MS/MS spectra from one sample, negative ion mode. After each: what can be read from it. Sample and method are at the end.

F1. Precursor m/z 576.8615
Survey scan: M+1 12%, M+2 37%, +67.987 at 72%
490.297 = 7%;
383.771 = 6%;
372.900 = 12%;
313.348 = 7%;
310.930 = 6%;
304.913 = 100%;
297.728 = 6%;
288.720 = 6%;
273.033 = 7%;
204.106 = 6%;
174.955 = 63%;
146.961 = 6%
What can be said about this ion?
Reads as inorganic or metal-containing ion. Retention time: 11.5 min. Energy setting: 35.

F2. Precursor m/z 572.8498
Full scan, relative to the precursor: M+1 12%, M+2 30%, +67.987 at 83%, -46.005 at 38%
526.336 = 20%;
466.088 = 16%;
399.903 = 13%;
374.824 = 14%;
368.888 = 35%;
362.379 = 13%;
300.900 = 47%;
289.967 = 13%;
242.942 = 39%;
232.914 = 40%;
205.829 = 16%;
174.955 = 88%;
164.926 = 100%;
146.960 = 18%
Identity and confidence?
Reads as inorganic or metal-containing ion. Retention time: 11.7 min. Energy setting: 35.

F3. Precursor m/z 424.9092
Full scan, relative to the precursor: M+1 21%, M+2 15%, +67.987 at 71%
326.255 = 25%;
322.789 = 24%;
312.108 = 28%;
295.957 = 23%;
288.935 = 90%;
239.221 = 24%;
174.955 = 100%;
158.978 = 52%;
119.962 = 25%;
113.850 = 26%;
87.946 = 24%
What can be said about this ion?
Reads as inorganic or metal-containing ion. Retention time: 11.5 min. Energy setting: 35.

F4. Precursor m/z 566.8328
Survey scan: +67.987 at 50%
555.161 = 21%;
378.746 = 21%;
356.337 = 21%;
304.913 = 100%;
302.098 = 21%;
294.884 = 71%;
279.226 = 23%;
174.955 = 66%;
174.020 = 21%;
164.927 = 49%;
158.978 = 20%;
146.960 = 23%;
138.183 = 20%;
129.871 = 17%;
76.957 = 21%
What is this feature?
Reads as inorganic or metal-containing ion. Retention time: 11.8 min. Energy setting: 35.

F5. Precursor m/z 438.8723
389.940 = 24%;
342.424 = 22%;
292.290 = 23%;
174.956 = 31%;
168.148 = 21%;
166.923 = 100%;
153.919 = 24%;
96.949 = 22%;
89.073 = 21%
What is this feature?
Reads as inorganic or metal-containing ion. The spectrum may be mixed. Retention time: 11.6 min. Energy setting: 35.

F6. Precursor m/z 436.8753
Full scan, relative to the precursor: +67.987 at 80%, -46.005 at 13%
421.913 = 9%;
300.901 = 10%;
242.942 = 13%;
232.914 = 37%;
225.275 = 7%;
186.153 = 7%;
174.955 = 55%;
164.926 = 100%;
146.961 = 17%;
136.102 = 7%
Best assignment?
Reads as inorganic or metal-containing ion. Retention time: 11.8 min. Energy setting: 35.

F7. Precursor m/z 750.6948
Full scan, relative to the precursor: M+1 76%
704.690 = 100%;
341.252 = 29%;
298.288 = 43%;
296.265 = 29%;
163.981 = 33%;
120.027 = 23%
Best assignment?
Ion formula probably C47H92NO5-. Retention time: 11.4 min. Energy setting: 35.

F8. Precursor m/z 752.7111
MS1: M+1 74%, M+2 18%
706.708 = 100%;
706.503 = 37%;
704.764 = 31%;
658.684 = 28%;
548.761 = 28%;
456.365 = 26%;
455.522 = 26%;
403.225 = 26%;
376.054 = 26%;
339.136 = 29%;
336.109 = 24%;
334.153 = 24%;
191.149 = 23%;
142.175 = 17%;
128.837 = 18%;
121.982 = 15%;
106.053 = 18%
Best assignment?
Ion formula probably C47H94NO5-. Retention time: 11.7 min. Energy setting: 35.

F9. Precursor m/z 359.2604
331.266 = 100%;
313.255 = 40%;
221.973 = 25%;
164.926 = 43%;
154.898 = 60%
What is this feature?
Losses from the precursor: CO to 331.266, CH2O2 to 313.255. The spectrum may be mixed. Retention time: 11.4 min. Energy setting: 35.

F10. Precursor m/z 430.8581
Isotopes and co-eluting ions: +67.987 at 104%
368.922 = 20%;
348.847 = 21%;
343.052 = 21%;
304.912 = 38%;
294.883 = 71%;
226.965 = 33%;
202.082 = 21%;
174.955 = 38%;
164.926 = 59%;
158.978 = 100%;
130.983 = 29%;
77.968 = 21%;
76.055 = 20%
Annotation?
Reads as inorganic or metal-containing ion. Retention time: 11.5 min. Energy setting: 35.

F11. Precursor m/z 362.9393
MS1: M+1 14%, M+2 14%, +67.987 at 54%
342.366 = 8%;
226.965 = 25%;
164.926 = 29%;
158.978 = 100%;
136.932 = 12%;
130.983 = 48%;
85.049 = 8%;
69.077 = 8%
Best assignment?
Reads as inorganic or metal-containing ion. Retention time: 11.4 min. Energy setting: 35.

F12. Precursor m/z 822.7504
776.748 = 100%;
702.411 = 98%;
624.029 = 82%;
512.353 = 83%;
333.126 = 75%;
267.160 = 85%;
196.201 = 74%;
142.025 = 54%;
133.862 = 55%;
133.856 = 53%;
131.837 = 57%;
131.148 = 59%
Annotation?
Ion formula probably C51H100NO6-. This scan alone may not settle the call. Some main peaks are unassigned, so the spectrum may be mixed. The spectrum may be mixed. Retention time: 11.6 min. Energy setting: 35.

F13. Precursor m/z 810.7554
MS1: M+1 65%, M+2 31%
764.748 = 100% C49H98NO4- loss of CH2O2;
303.705 = 11%;
277.084 = 14%;
267.954 = 12%;
211.026 = 11%;
144.940 = 9%;
141.924 = 12%;
139.820 = 9%;
134.123 = 10%
Which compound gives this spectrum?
Ion formula probably C50H100NO6-. This scan alone may not settle the call. Retention time: 11.9 min. Energy setting: 35.

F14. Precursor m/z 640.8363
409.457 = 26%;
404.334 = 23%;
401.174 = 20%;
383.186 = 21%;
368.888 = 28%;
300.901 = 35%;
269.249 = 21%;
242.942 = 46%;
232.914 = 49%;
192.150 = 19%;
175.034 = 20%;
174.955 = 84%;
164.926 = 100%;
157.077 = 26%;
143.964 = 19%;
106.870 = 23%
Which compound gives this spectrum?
Reads as inorganic or metal-containing ion. The spectrum may be mixed. Retention time: 11.8 min. Energy setting: 35.

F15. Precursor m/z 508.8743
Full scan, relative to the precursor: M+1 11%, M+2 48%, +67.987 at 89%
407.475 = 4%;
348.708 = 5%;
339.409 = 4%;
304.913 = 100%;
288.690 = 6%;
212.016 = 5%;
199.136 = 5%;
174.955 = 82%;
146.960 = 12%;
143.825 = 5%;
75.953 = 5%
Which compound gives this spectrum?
Reads as inorganic or metal-containing ion. Retention time: 11.6 min. Energy setting: 35.

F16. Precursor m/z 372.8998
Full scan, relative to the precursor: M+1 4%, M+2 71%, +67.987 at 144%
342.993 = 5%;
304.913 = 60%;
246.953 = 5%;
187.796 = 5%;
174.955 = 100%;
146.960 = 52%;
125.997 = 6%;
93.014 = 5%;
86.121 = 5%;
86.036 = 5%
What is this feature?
Reads as inorganic or metal-containing ion. Retention time: 11.5 min. Energy setting: 35.

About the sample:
Sample origin: Homo sapiens
MS platform: Obitrap ID-X Tribrid
Sample metadata: method: HILIC, negative ESI, metabolomics; time: 2-10 days (fresh, pre-placement); clinical group: deceased body donor; decomposition stage: Fresh; material: tibial bone
Dataset: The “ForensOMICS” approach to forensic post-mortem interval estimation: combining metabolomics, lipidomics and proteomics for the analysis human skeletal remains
